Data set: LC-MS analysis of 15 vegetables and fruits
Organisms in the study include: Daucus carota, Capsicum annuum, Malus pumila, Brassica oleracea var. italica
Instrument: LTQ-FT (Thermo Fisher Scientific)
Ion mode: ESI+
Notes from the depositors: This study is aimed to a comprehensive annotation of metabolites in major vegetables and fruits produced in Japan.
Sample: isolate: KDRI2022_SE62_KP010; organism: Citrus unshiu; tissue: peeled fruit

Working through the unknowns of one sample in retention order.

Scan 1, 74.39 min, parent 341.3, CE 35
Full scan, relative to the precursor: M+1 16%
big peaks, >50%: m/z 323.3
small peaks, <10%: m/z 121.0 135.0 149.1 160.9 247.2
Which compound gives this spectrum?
Best ion formula, uncertain: C23H33O2+. The call may need more than this one scan.

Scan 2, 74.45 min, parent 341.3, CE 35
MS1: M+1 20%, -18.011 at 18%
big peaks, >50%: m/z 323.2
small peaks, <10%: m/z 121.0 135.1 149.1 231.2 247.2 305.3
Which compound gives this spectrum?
Best ion formula, uncertain: C23H33O2+. The call may need more than this one scan.

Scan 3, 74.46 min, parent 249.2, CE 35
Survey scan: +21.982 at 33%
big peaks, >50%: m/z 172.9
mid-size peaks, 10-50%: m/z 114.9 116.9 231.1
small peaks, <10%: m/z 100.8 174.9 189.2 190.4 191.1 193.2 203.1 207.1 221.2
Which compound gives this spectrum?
Best ion formula, uncertain: C13H29O4+. The call may need more than this one scan.

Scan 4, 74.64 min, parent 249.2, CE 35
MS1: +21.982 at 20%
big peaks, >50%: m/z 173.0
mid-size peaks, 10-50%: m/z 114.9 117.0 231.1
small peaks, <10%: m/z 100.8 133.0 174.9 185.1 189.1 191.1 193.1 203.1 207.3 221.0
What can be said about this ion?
Best ion formula, uncertain: C13H29O4+. The call may need more than this one scan.

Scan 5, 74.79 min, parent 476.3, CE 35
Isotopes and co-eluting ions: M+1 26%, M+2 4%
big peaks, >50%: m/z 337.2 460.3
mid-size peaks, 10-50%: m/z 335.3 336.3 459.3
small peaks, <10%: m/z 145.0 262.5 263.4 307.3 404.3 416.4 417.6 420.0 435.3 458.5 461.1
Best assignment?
Best ion formula, uncertain: C23H43NO7P+. The call may need more than this one scan.

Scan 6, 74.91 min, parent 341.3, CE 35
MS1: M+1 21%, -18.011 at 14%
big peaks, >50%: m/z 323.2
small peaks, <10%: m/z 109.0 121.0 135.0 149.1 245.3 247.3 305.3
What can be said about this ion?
Best ion formula, uncertain: C23H33O2+. The call may need more than this one scan.

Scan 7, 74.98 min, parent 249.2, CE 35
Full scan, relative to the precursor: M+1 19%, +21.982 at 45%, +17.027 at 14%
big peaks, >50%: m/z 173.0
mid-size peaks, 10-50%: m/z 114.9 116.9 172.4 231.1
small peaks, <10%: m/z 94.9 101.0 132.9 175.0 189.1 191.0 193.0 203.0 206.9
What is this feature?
Best ion formula, uncertain: C13H29O4+. The call may need more than this one scan.

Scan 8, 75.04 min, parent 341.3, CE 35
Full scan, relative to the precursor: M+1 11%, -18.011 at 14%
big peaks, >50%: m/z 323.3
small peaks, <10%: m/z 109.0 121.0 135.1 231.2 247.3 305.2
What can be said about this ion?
Best ion formula, uncertain: C23H33O2+. The call may need more than this one scan.

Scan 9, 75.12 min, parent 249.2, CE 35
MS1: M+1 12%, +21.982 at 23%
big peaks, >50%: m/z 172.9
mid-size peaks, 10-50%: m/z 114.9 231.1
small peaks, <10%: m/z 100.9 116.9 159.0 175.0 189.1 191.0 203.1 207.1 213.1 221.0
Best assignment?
Best ion formula, uncertain: C13H29O4+. The call may need more than this one scan.

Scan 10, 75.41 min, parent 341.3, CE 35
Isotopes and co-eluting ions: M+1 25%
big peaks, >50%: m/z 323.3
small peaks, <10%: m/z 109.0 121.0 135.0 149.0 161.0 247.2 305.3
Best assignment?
Best ion formula, uncertain: C23H33O2+. The call may need more than this one scan.

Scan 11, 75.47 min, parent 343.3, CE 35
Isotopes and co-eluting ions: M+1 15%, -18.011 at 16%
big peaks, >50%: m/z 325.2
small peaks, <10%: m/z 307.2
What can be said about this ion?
Best ion formula, uncertain: C20H39O2S+. The call may need more than this one scan.

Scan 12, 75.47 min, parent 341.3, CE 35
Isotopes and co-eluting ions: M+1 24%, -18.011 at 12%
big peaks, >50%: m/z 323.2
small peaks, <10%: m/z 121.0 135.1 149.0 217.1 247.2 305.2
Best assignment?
Best ion formula, uncertain: C23H33O2+. The call may need more than this one scan.

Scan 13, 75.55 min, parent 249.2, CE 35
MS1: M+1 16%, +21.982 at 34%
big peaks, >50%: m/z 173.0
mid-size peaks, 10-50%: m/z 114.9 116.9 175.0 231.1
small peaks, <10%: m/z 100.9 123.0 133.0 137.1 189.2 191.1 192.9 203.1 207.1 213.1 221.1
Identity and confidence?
Best ion formula, uncertain: C13H29O4+. The call may need more than this one scan.

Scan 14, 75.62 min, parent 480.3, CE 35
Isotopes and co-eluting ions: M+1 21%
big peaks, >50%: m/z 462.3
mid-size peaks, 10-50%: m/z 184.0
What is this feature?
Best ion formula, uncertain: C23H47NO7P+. The call may need more than this one scan.

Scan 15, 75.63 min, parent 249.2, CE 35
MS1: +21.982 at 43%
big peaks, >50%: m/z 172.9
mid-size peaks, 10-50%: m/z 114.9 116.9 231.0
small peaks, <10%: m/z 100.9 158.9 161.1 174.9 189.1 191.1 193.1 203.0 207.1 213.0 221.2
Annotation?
Best ion formula, uncertain: C13H29O4+. The call may need more than this one scan.

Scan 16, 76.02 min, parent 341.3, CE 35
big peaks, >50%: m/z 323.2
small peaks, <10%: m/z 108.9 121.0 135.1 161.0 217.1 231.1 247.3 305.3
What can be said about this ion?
Best ion formula, uncertain: C23H33O2+. The call may need more than this one scan.

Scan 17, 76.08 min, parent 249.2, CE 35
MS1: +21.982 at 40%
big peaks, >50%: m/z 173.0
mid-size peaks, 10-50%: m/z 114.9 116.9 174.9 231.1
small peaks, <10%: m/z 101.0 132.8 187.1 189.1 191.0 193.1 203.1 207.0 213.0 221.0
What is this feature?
Best ion formula, uncertain: C13H29O4+. The call may need more than this one scan.

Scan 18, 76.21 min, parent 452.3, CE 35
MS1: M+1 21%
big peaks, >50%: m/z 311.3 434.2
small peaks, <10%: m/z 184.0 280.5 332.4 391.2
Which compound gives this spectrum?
Best ion formula, uncertain: C21H43NO7P+. The call may need more than this one scan.

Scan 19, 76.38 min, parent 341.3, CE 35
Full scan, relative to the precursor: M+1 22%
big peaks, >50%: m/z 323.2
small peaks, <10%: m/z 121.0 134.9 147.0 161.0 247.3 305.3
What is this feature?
Best ion formula, uncertain: C23H33O2+. The call may need more than this one scan.

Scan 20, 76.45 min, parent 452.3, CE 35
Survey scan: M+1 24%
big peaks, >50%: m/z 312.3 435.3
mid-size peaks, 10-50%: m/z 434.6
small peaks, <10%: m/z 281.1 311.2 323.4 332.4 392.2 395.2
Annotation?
Best ion formula, uncertain: C21H43NO7P+. The call may need more than this one scan.

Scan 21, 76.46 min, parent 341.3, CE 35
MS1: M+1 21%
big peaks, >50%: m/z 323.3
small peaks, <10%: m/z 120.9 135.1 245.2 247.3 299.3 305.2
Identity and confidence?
Best ion formula, uncertain: C23H33O2+. The call may need more than this one scan.

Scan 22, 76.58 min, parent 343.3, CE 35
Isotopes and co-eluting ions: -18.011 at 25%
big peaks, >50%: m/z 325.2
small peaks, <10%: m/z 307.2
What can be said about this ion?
Best ion formula, uncertain: C20H39O2S+. The call may need more than this one scan.

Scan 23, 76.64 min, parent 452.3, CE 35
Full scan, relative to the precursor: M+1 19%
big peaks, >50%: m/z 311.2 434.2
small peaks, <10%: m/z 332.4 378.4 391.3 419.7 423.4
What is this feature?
Best ion formula, uncertain: C21H43NO7P+. The call may need more than this one scan.

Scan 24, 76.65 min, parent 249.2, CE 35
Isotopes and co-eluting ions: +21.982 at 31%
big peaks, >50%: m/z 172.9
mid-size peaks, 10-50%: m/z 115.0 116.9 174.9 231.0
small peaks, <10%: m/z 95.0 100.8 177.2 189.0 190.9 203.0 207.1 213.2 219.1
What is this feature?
Best ion formula, uncertain: C13H29O4+. The call may need more than this one scan.

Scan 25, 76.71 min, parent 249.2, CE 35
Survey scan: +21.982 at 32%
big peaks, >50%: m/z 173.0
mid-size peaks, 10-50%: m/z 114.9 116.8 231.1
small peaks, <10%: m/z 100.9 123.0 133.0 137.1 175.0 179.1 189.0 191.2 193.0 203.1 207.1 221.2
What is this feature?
Best ion formula, uncertain: C13H29O4+. The call may need more than this one scan.
